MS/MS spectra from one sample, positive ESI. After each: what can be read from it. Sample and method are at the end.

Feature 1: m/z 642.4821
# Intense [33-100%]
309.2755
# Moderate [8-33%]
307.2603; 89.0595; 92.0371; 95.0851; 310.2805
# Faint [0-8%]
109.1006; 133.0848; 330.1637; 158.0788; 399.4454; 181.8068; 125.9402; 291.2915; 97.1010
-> Low-mass fragments fit 109.1006 C8H13+, 95.0851 C7H11+, 89.0595 C4H9O2+. It comes off at 942 s.

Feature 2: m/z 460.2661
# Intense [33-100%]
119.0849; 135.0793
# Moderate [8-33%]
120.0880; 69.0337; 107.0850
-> Low-mass fragments fit 119.0849 C9H11+, 107.0850 C8H11+, 69.0337 C4H5O+. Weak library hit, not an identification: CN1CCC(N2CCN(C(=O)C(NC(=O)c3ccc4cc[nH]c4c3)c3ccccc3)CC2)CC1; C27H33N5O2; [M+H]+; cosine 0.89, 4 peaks. It comes off at 940 s.

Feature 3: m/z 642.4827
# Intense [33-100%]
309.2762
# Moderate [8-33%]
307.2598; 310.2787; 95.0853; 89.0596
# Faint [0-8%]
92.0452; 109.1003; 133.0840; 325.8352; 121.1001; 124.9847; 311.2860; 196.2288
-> Low-mass fragments fit 109.1003 C8H13+, 95.0853 C7H11+, 89.0596 C4H9O2+. It comes off at 961 s.

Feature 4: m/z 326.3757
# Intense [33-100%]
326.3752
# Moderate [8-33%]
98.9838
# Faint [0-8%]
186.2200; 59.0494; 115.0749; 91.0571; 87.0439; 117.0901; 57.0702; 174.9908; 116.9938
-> Best ion formula, uncertain: C22H48N+. It comes off at 966 s.

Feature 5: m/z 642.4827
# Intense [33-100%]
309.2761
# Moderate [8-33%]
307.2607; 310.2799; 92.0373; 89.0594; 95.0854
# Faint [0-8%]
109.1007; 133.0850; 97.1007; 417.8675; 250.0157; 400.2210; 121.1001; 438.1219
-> Low-mass fragments fit 133.0850 C6H13O3+, 109.1007 C8H13+, 97.1007 C7H13+, 95.0854 C7H11+, 89.0594 C4H9O2+. Tentative formulas, best first: C36H69NO6P+ (score 0.27, explains 75%). It comes off at 953 s.

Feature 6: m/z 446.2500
# Intense [33-100%]
149.0221 [C8H5O3+]; 133.1003 [C10H13+]; 135.0795 [C9H11O+]
# Moderate [8-33%]
149.0952 [C10H13O+]; 134.1033; 416.3775
# Faint [0-8%]
158.0788; 379.7242; 129.0539 [C6H9O3+]; 149.9177; 215.9572
-> Best ion formula, uncertain: C25H36NO6+. It comes off at 958 s.

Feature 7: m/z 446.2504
# Intense [33-100%]
119.0849 [C9H11+]; 71.0857 [C5H11+]; 57.0703 [C4H9+]; 85.1011 [C6H13+]; 135.0794 [C9H11O+]
# Moderate [8-33%]
82.9893; 149.0223 [C8H5O3+]; 69.0338 [C4H5O+]; 120.0880
# Faint [0-8%]
133.1001 [C10H13+]; 107.9664
-> Ion C25H36NO6+, likely [M+NH4]+ of C25H32O6; structure open. This scan alone may not settle the call. It comes off at 946 s.
Ranked candidates for C25H32O6 [M+NH4]+: Cc1ccc(C2OC(C(O)CO)C3OC(c4ccc(C)c(C)c4)OC(C)C3O2)cc1C: 0.12; Cc1ccc(C2OC3COC(c4ccc(C(C)C)cc4)OC3C(C(O)CO)O2)cc1C: 0.08; Cc1ccc(C2OCC3OC(c4ccc(C(C)C)cc4)OC(C(O)CO)C3O2)cc1C: 0.05; something else: 0.75

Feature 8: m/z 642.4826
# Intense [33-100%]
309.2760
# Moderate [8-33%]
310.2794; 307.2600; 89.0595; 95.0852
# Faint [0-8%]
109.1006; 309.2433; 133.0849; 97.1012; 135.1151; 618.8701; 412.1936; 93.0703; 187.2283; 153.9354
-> Low-mass fragments fit 109.1006 C8H13+, 97.1012 C7H13+, 95.0852 C7H11+, 89.0595 C4H9O2+. Tentative formulas, best first: C43H64NO3+ (score 0.37, explains 66%). It comes off at 956 s.

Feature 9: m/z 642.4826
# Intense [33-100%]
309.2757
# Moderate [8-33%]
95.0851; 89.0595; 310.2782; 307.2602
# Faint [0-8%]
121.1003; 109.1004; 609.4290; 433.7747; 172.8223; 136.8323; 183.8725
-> Low-mass fragments fit 121.1003 C9H13+, 109.1004 C8H13+, 95.0851 C7H11+, 89.0595 C4H9O2+. Tentative formulas, best first: C43H64NO3+ (score 0.45, explains 64%). It comes off at 959 s.

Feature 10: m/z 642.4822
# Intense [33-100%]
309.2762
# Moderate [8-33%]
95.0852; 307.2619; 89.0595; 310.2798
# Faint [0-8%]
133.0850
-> Low-mass fragments fit 95.0852 C7H11+, 89.0595 C4H9O2+. It comes off at 964 s.

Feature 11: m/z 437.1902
# Intense [33-100%]
437.1898 [precursor]
# Moderate [8-33%]
303.1154; 87.0440 [C4H7O2+]; 71.0858 [C5H11+]
# Faint [0-8%]
57.0702 [C4H9+]; 149.0222 [C8H5O3+]; 226.2151; 59.0495 [C3H7O+]; 101.0595 [C5H9O2+]; 114.8967; 220.1216; 168.1571; 168.9666; 133.0827; 62.0273
-> Best ion formula, uncertain: C24H30NaO6+. This scan alone may not settle the call. It comes off at 938 s.
Ranked candidates for C24H30O6 [M+Na]+: CCc1ccc(C2OC3COC(c4ccc(CC)cc4)OC3C(C(O)CO)O2)cc1: 0.14; Dimethyldibenzylidene sorbitol, Cc1ccc(C2OC3COC(c4ccc(C)c(C)c4)OC3C(C(O)CO)O2)cc1C: 0.10; Cc1cc(C)cc(C2OC3COC(c4cc(C)cc(C)c4)OC3C(C(O)CO)O2)c1: 0.04; something else: 0.72

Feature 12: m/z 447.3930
# Intense [33-100%]
71.0857 [C5H11+]; 57.0702 [C4H9+]; 85.1011 [C6H13+]; 119.0847 [C9H11+]; 82.9892 [H4O3P+]; 133.1002 [C10H13+]
# Moderate [8-33%]
135.0791; 149.0947; 149.0219; 107.0850 [C8H11+]; 107.9664; 69.0337
# Faint [0-8%]
120.0879; 134.1034; 129.0533; 72.0890
-> Ion C26H56O3P+, likely [M+H]+ of C26H55O3P; structure open. This scan alone may not settle the call. It comes off at 955 s.
Ranked candidates for C26H55O3P [M+H]+: ditridecyl hydrogen phosphite, CCCCCCCCCCCCCOP(O)OCCCCCCCCCCCCC: 0.29; bis(11-methyldodecyl) hydrogen phosphite, CC(C)CCCCCCCCCCOP(O)OCCCCCCCCCCC(C)C: 0.06; octyl bis(3,5,5-trimethylhexyl) phosphite, CCCCCCCCOP(OCCC(C)CC(C)(C)C)OCCC(C)CC(C)(C)C: 0.03; decyl dioctyl phosphite, CCCCCCCCCCOP(OCCCCCCCC)OCCCCCCCC: 0.03; CC(C)CCCCCCCOP(OCCCCCC(C)C)OCCCCCC(C)C (in silico): 0.03; something else: 0.56

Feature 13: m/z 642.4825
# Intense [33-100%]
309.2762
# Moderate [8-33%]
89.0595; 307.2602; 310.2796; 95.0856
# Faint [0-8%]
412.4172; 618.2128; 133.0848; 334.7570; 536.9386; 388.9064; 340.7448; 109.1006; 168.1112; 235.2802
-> Low-mass fragments fit 109.1006 C8H13+, 95.0856 C7H11+, 89.0595 C4H9O2+. Tentative formulas, best first: C36H69NO6P+ (score 0.28, explains 59%); C43H64NO3+ (score 0.15, explains 54%). It comes off at 944 s.

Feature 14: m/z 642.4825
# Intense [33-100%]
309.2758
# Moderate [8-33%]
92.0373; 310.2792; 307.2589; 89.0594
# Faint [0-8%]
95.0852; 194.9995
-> Low-mass fragments fit 95.0852 C7H11+, 89.0594 C4H9O2+. It comes off at 948 s.

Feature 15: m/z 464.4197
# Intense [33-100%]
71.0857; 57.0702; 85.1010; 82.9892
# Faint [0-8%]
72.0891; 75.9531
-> Low-mass fragments fit 85.1010 C6H13+, 71.0857 C5H11+, 57.0702 C4H9+. Tentative formulas, best first: C33H54N+ (score 0.19, explains 67%). It comes off at 953 s.

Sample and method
Species: Theonella swinhoei
Mass spectrometer: Q Exactive
Strain: yellow chemotype
Study: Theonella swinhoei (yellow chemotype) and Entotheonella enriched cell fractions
